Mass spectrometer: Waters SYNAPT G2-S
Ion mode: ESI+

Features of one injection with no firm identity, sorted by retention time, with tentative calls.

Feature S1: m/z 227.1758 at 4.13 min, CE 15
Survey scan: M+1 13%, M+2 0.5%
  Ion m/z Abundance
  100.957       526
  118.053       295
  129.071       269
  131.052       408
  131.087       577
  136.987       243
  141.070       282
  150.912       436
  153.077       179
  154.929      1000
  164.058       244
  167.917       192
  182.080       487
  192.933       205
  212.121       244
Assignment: Formula: undetermined. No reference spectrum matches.

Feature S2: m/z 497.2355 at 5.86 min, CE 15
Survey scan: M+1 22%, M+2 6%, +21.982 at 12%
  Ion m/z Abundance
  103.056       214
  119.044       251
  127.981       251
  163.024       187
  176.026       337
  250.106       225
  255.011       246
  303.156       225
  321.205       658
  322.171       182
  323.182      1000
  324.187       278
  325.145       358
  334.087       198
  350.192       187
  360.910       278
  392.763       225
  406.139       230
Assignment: Ion formula probably C25H37O10+. This ion alone may not settle the call. Much of the strong signal is not assigned to this ion.

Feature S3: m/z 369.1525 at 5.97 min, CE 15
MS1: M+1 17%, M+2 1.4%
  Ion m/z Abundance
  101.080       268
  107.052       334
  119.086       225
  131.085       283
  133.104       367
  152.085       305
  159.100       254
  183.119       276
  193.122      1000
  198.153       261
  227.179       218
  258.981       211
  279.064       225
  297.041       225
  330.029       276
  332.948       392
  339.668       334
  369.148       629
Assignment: Precursor loses C6H8O6 to 193.122. Fragments with one fitting formula: 119.086 C9H11+. Formula: undetermined. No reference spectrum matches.

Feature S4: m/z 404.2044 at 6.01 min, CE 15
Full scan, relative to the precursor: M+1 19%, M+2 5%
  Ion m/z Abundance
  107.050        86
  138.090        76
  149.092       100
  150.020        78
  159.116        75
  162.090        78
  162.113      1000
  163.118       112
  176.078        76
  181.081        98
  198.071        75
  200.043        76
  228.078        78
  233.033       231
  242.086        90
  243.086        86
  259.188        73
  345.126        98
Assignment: Formula: undetermined. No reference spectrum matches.

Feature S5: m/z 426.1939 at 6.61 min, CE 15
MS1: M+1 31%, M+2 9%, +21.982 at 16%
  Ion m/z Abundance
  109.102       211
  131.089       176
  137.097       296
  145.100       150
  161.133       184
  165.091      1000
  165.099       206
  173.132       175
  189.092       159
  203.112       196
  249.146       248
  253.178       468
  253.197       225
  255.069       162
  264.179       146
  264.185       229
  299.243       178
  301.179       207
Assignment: Fragments with one fitting formula: 161.133 C12H17+, 137.097 C9H13O+, 109.102 C8H13+. Formula: undetermined. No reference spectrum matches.

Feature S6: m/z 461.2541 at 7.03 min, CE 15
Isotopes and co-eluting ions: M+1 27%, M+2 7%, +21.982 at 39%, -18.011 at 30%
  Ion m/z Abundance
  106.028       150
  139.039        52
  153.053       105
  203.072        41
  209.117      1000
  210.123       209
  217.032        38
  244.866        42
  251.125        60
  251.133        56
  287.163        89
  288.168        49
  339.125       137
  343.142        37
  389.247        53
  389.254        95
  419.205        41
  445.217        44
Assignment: Ion formula probably C26H37O7+. Confidence 0.80.
Fragment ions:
m/z 419.205 C23H31O7+ (C3H6 lost)
m/z 287.163 C18H23O3+
m/z 209.117 C12H17O3+
m/z 203.072 C12H11O3+
m/z 139.039 C7H7O3+

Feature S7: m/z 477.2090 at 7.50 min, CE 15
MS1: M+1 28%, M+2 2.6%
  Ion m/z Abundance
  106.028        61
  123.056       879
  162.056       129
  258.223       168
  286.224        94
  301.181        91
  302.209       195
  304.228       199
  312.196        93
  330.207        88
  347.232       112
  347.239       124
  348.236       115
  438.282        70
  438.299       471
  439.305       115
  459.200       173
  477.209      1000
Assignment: Precursor loses H2O to 459.200. Formula: undetermined. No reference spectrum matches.

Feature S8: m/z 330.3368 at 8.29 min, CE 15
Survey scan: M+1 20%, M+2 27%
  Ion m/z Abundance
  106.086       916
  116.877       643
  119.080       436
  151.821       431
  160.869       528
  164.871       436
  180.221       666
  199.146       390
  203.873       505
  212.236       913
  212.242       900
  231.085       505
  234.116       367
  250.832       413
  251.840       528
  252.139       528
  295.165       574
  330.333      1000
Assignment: Ion formula probably C20H44NO2+. Much of the strong signal is not assigned to this ion.

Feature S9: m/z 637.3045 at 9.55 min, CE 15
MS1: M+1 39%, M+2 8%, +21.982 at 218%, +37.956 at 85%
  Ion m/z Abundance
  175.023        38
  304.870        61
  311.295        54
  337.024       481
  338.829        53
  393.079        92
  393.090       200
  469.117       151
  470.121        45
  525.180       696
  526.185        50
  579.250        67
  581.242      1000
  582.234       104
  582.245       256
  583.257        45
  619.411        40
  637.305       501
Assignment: Precursor loses C4H8 to 581.242. Formula: undetermined. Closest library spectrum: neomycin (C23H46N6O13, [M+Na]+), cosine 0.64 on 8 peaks; too weak to name it.

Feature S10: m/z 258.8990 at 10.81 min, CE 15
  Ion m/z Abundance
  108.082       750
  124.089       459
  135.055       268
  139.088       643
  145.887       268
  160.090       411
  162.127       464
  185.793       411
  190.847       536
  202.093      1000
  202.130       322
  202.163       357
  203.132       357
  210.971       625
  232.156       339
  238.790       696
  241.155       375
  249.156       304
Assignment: Formula: undetermined. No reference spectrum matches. The spectrum may be mixed.
